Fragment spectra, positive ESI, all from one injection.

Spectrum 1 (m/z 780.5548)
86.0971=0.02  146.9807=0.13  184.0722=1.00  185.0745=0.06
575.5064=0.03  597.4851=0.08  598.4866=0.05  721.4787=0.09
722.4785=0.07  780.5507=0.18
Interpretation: Best ion formula, uncertain: C42H80NNaO8P+. Retention time: 551 s.
Annotated peaks: 146.9807 C2H5NaO4P+; 721.4787 C39H71NaO8P+ (loss of C3H9N); 722.4785 C38H70NNaO8P+ (loss of C4H10); 780.5507 C42H80NNaO8P+ (precursor)

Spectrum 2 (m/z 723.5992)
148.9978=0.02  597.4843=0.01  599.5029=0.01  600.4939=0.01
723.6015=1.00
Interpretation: Ion C44H80N2NaO4+, likely [M+Na]+ of C44H80N2O4; structure open. Another ion of the same compound would help confirm this. Retention time: 574 s.

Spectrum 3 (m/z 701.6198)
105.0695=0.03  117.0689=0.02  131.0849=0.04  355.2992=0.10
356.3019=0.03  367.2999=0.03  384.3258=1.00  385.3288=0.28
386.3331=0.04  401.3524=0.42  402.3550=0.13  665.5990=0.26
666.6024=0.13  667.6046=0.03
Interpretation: Best ion formula, uncertain: C44H81N2O4+. Retention time: 575 s.
Ranked candidates for C44H80N2O4 [M+H]+: CCCCCCC(O)CCCCCCCCCCC(=O)NCc1cccc(CNC(=O)CCCCCCCCCCC(O)CCCCCC)c1 28%; CCCCCCC(O)CCCCCCCCCCC(=O)NCc1ccc(CNC(=O)CCCCCCCCCCC(O)CCCCCC)cc1 17%; CCCCCCCC(O)CCCCCCCCCC(=O)NCc1cccc(CNC(=O)CCCCCCCCCC(O)CCCCCCC)c1 3%; something else 52%
Annotated peaks: 131.0849 C10H11+; 355.2992 C25H39O+; 384.3258 C26H42NO+; 401.3524 C26H45N2O+; 665.5990 C44H77N2O2+ (loss of 2 H2O)

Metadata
Acquired on: maXis
Sample metadata: method: C18 UHPLC, positive mode, maXis Impact; run type: blank
Study: GFOP - Food - plate26 fruit/veg mixed
